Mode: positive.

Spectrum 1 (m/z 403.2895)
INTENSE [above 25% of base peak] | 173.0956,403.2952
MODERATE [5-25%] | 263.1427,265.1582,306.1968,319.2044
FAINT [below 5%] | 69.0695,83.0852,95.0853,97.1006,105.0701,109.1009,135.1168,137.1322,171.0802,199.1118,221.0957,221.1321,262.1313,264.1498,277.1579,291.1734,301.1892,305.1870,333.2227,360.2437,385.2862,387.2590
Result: Low-mass fragments fit 137.1322 C10H17+, 109.1009 C8H13+, 97.1006 C7H13+, 95.0853 C7H11+, 83.0852 C6H11+, 69.0695 C5H9+. Elutes at 11.5 min.

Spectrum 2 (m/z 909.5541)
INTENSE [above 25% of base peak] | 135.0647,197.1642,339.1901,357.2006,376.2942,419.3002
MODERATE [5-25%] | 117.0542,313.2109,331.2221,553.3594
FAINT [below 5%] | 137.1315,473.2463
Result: Low-mass fragments fit 135.0647 C5H11O4+, 117.0542 C5H9O3+. Elutes at 8.6 min.

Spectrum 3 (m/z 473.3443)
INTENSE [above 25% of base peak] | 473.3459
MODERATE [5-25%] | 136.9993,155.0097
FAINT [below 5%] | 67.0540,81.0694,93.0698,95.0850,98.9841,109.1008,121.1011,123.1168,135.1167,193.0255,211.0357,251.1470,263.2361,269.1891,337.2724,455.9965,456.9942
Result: Candidate ion formulas, none certain: C24H50NaO7+ (75% of fragment height). If right, neutral C24H50O7, [M+Na]+. Assuming C24H50NaO7+: main product ions: 337.2724 C21H37O3+, 251.1470 C11H23O6+, 135.1167 C10H15+, 123.1168 C9H15+, 121.1011 C9H13+, 109.1008 C8H13+, 95.0850 C7H11+, 93.0698 C7H9+, 81.0694 C6H9+, 67.0540 C5H7+. Elutes at 9.0 min.

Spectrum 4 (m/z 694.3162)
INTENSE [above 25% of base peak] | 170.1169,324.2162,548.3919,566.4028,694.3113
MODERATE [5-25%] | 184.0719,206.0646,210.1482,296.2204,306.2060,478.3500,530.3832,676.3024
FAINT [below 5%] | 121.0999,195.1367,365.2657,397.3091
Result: Precursor loses H2O to 676.3024. Low-mass fragments fit 170.1169 C9H16NO2+. Elutes at 8.9 min.

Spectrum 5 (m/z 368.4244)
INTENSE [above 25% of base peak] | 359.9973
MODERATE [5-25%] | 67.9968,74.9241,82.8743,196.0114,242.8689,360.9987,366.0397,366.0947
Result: Ion formula probably C25H54N+. Elutes at 10.6 min.

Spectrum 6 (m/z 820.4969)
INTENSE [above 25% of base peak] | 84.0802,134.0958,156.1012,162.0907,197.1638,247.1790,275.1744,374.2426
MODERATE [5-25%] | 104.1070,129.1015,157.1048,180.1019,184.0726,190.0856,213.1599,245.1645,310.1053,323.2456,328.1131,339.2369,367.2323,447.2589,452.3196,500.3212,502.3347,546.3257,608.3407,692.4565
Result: Ion formula probably C44H66N7O8+. Elutes at 8.7 min.
Annotated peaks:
  84.0802 C5H10N+
  104.1070 C5H14NO+
  129.1015 C6H13N2O+
  134.0958 C9H12N+
  156.1012 C8H14NO2+
  162.0907 C10H12NO+
  180.1019 C10H14NO2+
  190.0856 C11H12NO2+
  197.1638 C11H21N2O+
  245.1645 C15H21N2O+
  247.1790 C15H23N2O+
  275.1744 C16H23N2O2+
  310.1053 C18H16NO4+
  367.2323 C18H31N4O4+
  374.2426 C21H32N3O3+
  447.2589 C23H35N4O5+
  452.3196 C22H46NO8+
  500.3212 C27H42N5O4+
  502.3347 C26H48NO8+
  546.3257 C28H44N5O6+
  608.3407 C33H46N5O6+
  692.4565 C36H62N5O8+

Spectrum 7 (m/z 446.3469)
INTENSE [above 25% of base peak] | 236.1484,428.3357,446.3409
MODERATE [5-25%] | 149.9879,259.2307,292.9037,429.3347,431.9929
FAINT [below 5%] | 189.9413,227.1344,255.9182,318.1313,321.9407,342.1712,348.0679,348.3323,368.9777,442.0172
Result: Ion formula probably C24H48NO6+. Elutes at 9.0 min.
Annotated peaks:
  236.1484 C10H22NO5+
  428.3357 C24H46NO5+ (H2O lost)
  446.3409 C24H48NO6+ (precursor)

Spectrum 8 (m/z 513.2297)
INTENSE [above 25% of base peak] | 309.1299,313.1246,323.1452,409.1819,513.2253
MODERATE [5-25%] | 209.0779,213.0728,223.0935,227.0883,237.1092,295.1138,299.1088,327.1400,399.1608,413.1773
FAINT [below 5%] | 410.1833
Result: Candidate ion formulas, none certain: C23H38NaO11+ (89% of fragment height). Elutes at 8.4 min.

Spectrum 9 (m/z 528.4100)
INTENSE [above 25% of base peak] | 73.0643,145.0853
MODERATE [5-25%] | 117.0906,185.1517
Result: Ion formula probably C26H58NO9+. This spectrum alone may not be enough to confirm it. Elutes at 8.3 min.
Annotated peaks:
  73.0643 C4H9O+
  117.0906 C6H13O2+
  145.0853 C7H13O3+

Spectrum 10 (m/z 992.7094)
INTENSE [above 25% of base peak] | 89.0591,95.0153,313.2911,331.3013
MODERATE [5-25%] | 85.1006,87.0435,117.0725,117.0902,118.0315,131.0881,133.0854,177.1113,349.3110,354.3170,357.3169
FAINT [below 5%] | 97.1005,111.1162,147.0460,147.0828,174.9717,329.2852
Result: Low-mass fragments fit 133.0854 C6H13O3+, 117.0902 C6H13O2+, 89.0591 C4H9O2+, 87.0435 C4H7O2+, 85.1006 C6H13+. Commonly read as 133.0854 (polyethylene glycol unit), 89.0591 (polyethylene glycol unit), though other structures fit. Elutes at 11.1 min.

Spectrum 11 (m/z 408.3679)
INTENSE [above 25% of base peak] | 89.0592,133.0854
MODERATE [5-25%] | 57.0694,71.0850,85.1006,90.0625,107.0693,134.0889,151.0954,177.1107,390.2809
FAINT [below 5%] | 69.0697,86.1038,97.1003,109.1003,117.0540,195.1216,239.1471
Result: Tentatively 2-[2-[2-(2-tetradecoxyethoxy)ethoxy]ethoxy]ethanol, CCCCCCCCCCCCCCOCCOCCOCCOCCO or a related isomer (C22H46O5, [M+NH4]+). Likely class: Organooxygen compounds. Elutes at 10.7 min.
Annotated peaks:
  57.0694 C4H9+
  69.0697 C5H9+
  71.0850 C5H11+
  85.1006 C6H13+
  97.1003 C7H13+
  107.0693 C4H11O3+
  109.1003 C8H13+
  117.0540 C5H9O3+
  151.0954 C6H15O4+
  195.1216 C8H19O5+
Possible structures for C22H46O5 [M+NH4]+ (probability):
  2-[2-[2-(2-tetradecoxyethoxy)ethoxy]ethoxy]ethanol, CCCCCCCCCCCCCCOCCOCCOCCOCCO, p=0.55
  other, p=0.45

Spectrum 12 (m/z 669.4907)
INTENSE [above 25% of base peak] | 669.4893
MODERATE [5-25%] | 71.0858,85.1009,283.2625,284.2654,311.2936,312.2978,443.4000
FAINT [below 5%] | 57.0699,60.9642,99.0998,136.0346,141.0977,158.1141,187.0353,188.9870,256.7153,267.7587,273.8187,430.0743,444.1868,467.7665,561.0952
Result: Low-mass fragments fit 85.1009 C6H13+, 57.0699 C4H9+. Elutes at 12.1 min.

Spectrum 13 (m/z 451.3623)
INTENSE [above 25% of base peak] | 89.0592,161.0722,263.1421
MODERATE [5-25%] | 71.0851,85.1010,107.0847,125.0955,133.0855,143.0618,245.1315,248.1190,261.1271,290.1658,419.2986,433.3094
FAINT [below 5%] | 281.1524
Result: The ion is C24H51O7+. This scan alone may not settle the call. Elutes at 10.9 min.

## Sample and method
Source given for the study: environmental samples
Instrument: LTQ Orbitrap Elite
Material: seawater or river water
Setting: surf zone
Latitude and longitude as deposited: 32.54 N, 117.13 W
Site: Border Field
Method: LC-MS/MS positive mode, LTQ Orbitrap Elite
Extract: PPL solid-phase extraction
Data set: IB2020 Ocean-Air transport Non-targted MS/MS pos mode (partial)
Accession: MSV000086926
